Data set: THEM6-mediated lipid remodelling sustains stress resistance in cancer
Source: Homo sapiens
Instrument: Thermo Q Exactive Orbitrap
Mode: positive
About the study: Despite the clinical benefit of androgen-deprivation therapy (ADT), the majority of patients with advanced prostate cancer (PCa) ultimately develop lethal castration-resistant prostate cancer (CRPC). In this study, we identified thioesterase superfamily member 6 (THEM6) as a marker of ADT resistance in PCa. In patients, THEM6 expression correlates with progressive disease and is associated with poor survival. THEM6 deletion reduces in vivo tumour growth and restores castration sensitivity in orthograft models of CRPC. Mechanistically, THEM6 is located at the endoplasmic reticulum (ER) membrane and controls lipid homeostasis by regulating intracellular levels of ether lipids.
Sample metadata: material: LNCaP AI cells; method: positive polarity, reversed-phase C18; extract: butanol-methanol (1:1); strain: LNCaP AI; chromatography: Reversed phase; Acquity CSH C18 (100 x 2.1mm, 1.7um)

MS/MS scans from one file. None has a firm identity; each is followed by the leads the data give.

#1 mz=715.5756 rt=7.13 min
strong (>30%): 184.073 [C5H15NO4P+]
medium (5-30%): 185.077
weak (<5%): 86.096
Result: Likely the lipid SM 35:2;O2 (C40H79N2O6P, [M+H]+). Confidence 0.86.

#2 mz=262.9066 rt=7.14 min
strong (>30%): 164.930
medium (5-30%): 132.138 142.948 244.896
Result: Reads as inorganic or metal-containing ion. Confidence 0.80.

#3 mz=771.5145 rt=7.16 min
strong (>30%): 120.966 313.274 [C19H37O3+] 339.290 [C21H39O3+] 433.232 [C19H39NaO7P+] 459.250
medium (5-30%): 59.049 [C3H7O+] 62.944 180.173 184.074 [C9H12O4+•] 196.906 300.979 365.109 386.677 387.870 395.824 744.666
Result: Best ion formula, uncertain: C40H77NaO10P+.

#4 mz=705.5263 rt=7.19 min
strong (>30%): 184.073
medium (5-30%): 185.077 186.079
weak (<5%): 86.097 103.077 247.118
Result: Lipid PC 30:1 (C38H74NO8P, [M+H]+); chains and positions are not fixed. The selected precursor is its M+1 isotope peak. Confidence 0.91.

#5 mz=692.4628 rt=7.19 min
strong (>30%): 164.008 [C2H8NNaO4P+] 184.074 649.424
medium (5-30%): 120.966 203.982 310.740 351.048 500.417 551.444 692.457 [precursor]
weak (<5%): 58.083 65.909
Result: Ion formula C37H68NNaO7P+; adduct and structure open. Class: Glycerophospholipids. This ion alone may not settle the call. Confidence 0.97.

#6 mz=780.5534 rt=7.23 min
strong (>30%): 184.073 [C5H15NO4P+]
weak (<5%): 86.096 780.544
Result: Likely the lipid PC 36:5 (C44H78NO8P, [M+H]+). Confidence 0.84.

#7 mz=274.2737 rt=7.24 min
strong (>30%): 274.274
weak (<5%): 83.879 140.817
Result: Best ion formula, uncertain: C16H36NO2+. This scan alone may not settle the call.

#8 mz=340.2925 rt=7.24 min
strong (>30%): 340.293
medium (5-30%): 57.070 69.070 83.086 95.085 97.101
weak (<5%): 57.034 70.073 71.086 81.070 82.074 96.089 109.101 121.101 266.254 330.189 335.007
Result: Likely the lipid MG 18:1 (C21H40O4, [M+H-H2O]+). The selected precursor is its M+1 isotope peak. Confidence 0.83.

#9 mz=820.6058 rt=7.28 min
strong (>30%): 339.289 [C21H39O3+]
medium (5-30%): 483.246
weak (<5%): 67.055 352.938 386.346 542.855
Result: C44H87NO10P+; most likely C44H83O10P as [M+NH4]+. No structure assigned. Class: Glycerophospholipids. Confidence 0.80.

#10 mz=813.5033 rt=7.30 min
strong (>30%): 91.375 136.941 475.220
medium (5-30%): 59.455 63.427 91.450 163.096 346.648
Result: Best ion formula, uncertain: C42H79KO10P+. This ion alone may not settle the call. Some main peaks are unassigned, so the spectrum may be mixed.

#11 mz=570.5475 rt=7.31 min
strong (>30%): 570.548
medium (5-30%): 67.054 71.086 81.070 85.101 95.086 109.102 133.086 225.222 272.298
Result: Tentative formulas, best first: C35H72NO4+ (90% of fragment height). Under C35H72NO4+: fragment formulas: 225.222 C15H29O+, 109.102 C8H13+, 95.086 C7H11+, 85.101 C6H13+, 81.070 C6H9+, 71.086 C5H11+, 67.054 C5H7+. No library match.

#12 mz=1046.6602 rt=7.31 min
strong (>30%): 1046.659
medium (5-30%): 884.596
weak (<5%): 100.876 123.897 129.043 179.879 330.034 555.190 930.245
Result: Best ion formula, uncertain: C52H97NNaO18+.

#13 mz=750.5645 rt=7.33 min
strong (>30%): 184.073 [C5H15NO4P+]
weak (<5%): 59.049 75.893 88.112 120.007 489.188 680.271
Result: Best ion formula, uncertain: C40H81NO9P+. Class: Glycerophospholipids. Confidence 0.86.

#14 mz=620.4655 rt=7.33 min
strong (>30%): 313.274 [C19H37O3+]
medium (5-30%): 172.905 308.199 [C14H31NO4P+]
weak (<5%): 58.084 69.998 82.011 223.207 304.033
Result: C33H67NO7P+; most likely C33H66NO7P as [M+H]+. No structure assigned. Class: Glycerophospholipids. Confidence 0.72.

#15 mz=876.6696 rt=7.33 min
strong (>30%): 102.128
medium (5-30%): 69.951 228.103 [C14H14NO2+] 242.994 339.286 470.124 499.189 540.334 550.103
Result: Best ion formula, uncertain: C48H95NO10P+. Confidence 0.55.

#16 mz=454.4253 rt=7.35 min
strong (>30%): 166.123 [C10H16NO+] 184.134 [C10H18NO2+] 436.414 [C28H54NO2+ (H2O lost)]
medium (5-30%): 57.070 [C4H9+] 71.086 [C5H11+] 71.888 134.147 143.832 191.970 238.935 244.078 270.315 [C18H40N+] 454.423 [precursor]
Result: [M+H]+ of C28H55NO3; a weak lead is 10-(octadecylamino)-10-oxodecanoic acid, CCCCCCCCCCCCCCCCCCNC(=O)CCCCCCCCC(=O)O or something close to it. Class: Fatty Acyls. Confidence 0.69.
Structure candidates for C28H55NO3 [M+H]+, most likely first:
10-(octadecylamino)-10-oxodecanoic acid, CCCCCCCCCCCCCCCCCCNC(=O)CCCCCCCCC(=O)O, p=0.69
other, p=0.31

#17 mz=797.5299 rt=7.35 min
strong (>30%): 339.289 [C21H39O3+] 459.248 [C21H41NaO7P+]
medium (5-30%): 120.966 361.271 [C21H38NaO3+]
weak (<5%): 340.291 441.237 797.520
Result: Best ion formula, uncertain: C42H79NaO10P+.

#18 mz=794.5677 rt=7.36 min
strong (>30%): 184.073 [C5H15NO4P+]
weak (<5%): 75.983 83.048 85.971 87.902 205.051 339.289 657.089 689.342
Result: Best ion formula, uncertain: C45H81NO8P+. Confidence 0.59.

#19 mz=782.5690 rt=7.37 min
strong (>30%): 184.073 [C5H15NO4P+]
weak (<5%): 86.096 782.578 [precursor]
Result: Likely the lipid PC 36:4 (C44H80NO8P, [M+H]+). Confidence 0.74.
